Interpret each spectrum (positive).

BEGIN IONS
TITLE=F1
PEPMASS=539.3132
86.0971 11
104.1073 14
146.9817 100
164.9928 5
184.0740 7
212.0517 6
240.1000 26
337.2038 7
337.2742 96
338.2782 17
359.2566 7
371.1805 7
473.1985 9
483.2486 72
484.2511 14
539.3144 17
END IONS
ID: Losses from the precursor: C4H8 to 483.2486. Fragments with one fitting formula: 104.1073 C5H14NO+, 86.0971 C5H12N+. Retention time: 403 s.

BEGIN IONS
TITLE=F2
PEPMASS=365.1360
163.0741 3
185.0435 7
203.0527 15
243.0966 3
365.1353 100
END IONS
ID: The ion is C20H22NaO5+. Another ion of the same compound would help confirm this. Retention time: 434 s.

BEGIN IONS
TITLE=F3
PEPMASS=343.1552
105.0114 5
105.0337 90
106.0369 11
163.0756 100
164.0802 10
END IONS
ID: [M+H]+ of C20H22O5; best candidate, uncertain: Di(propylene glycol) dibenzoate, CC(COCC(C)OC(=O)c1ccccc1)OC(=O)c1ccccc1. Likely class: Benzene and substituted derivatives. Estimated probability 0.61. Retention time: 436 s.
Structure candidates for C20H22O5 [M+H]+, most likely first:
Di(propylene glycol) dibenzoate, CC(COCC(C)OC(=O)c1ccccc1)OC(=O)c1ccccc1 (0.61)
2-(2-benzoyloxypropoxy)propyl benzoate, CC(COC(=O)c1ccccc1)OCC(C)OC(=O)c1ccccc1 (0.11)
3-(3-benzoyloxypropoxy)propyl benzoate, O=C(OCCCOCCCOC(=O)c1ccccc1)c1ccccc1 (0.10)
2-(1-benzoyloxypropan-2-yloxy)propyl benzoate, CC(COC(=O)c1ccccc1)OC(C)COC(=O)c1ccccc1 (0.09)
not listed (0.09)
Peak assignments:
105.0337 C7H5O+
163.0756 C10H11O2+

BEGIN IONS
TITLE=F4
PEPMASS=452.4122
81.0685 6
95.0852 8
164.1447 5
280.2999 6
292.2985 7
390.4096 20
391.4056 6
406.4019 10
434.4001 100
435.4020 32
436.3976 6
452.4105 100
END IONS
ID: Losses from the precursor: H2O to 434.4001. Fragments with one fitting formula: 95.0852 C7H11+. Retention time: 561 s.

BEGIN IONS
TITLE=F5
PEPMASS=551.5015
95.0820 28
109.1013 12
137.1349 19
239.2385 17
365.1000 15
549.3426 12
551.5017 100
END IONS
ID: The ion is C35H67O4+. This scan alone may not settle the call. Retention time: 627 s.

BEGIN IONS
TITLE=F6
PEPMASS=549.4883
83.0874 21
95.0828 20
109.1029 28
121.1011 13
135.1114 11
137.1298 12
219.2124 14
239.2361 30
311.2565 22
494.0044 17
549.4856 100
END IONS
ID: Best ion formula, uncertain: C35H65O4+. Retention time: 632 s.

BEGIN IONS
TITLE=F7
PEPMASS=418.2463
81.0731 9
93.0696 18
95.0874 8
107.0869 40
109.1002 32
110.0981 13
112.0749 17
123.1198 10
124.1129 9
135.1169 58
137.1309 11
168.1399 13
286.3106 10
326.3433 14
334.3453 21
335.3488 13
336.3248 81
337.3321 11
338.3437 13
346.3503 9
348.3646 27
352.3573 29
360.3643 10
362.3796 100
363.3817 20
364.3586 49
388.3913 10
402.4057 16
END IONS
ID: Fragments with one fitting formula: 135.1169 C10H15+, 124.1129 C8H14N+, 109.1002 C8H13+, 93.0696 C7H9+. Retention time: 650 s.

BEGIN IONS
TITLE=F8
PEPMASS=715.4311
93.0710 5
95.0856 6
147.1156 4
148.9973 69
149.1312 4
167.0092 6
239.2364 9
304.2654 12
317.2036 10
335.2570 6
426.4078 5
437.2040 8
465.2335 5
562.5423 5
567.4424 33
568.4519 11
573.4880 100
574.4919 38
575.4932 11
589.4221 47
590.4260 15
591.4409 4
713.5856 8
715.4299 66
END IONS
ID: Best ion formula, uncertain: C39H65NaO8P+. Estimated probability 0.65. Retention time: 697 s.
Structure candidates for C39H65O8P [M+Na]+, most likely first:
CCC=CCC=CCC=CCCCCCCCC(=O)OC(COC(=O)CCCCCC=CCC=CCC=CCC)COP(=O)(O)OCC (0.26)
CCC=CCC=CCC=CCC=CCC=CCCCC(=O)OC(COC(=O)CCCCCCCC=CCCCC)COP(=O)(O)OCC (0.09)
CCC=CCC=CCC=CCC=CCC=CCC=CCCC(=O)OC(COC(=O)CCCCCCCCCCC)COP(=O)(O)OCC (0.08)
CCC=CCC=CCC=CCC=CCCC(=O)OC(COC(=O)CCCCCCCC=CCC=CCCCCC)COP(=O)(O)OCC (0.08)
not listed (0.49)
Peak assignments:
95.0856 C7H11+
148.9973 C2H7NaO4P+
239.2364 C16H31O+
437.2040 C21H35NaO6P+
567.4424 C37H59O4+
573.4880 C37H65O4+
591.4409 C37H60NaO4+
715.4299 C39H65NaO8P+ precursor

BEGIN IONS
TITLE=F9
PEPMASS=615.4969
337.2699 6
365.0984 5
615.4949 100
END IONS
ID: Best ion formula, uncertain: C39H67O5+. This scan alone may not settle the call. Retention time: 726 s.

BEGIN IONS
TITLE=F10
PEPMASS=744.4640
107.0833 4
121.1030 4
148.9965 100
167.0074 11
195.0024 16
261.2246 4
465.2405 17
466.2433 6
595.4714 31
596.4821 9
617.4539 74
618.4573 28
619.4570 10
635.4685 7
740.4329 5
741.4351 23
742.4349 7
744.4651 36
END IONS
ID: C41H69NaO8P+; most likely C41H69O8P as [M+Na]+. No structure assigned. What was isolated is the M+1 isotope of that ion. Estimated probability 0.84. Retention time: 747 s.

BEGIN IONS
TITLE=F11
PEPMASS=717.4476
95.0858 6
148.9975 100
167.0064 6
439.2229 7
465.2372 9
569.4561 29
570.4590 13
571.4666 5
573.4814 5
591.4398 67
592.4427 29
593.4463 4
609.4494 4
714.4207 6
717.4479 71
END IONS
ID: [M+Na]+ of C39H67O8P; a weak lead is CCC=CCC=CCC=CCCCCCC(=O)OC(COC(=O)CCCCCCCC=CCC=CCCCCC)COP(=O)(O)OCC or something close to it. Likely class: Glycerophospholipids. Estimated probability 0.52. Retention time: 747 s.
Structure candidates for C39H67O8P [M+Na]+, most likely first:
CCC=CCC=CCC=CCCCCCCCC(=O)OC(COC(=O)CCCCCCCC=CCC=CCCC)COP(=O)(O)OCC (0.26)
CCC=CCC=CCC=CCCCCCC(=O)OC(COC(=O)CCCCCCCC=CCC=CCCCCC)COP(=O)(O)OCC (0.11)
CCC=CCC=CCC=CCC=CCCCCCCC(=O)OC(COC(=O)CCCCCCCC=CCCCC)COP(=O)(O)OCC (0.08)
not listed (0.55)
Peak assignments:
95.0858 C7H11+
148.9975 C2H7NaO4P+
717.4479 C39H67NaO8P+ precursor

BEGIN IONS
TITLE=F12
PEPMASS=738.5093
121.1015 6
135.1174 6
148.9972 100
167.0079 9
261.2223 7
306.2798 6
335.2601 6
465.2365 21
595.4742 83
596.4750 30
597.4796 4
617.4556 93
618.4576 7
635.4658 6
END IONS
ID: Best ion formula, uncertain: C41H73NO8P+. Estimated probability 0.84. Retention time: 760 s.
Peak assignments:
121.1015 C9H13+
135.1174 C10H15+
261.2223 C18H29O+
306.2798 C20H36NO+
595.4742 C39H63O4+
617.4556 C34H66O7P+

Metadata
Source given for the study: food metagenome
Instrument: maXis
Method: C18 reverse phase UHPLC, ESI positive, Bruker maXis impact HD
Material: Banana_raw
Extract: ethanol-water (19:1)
Food category: food_source_plant
Setting: solid material, frozen
Project: GFOP - Food - Beverage - Data set 1
Tags: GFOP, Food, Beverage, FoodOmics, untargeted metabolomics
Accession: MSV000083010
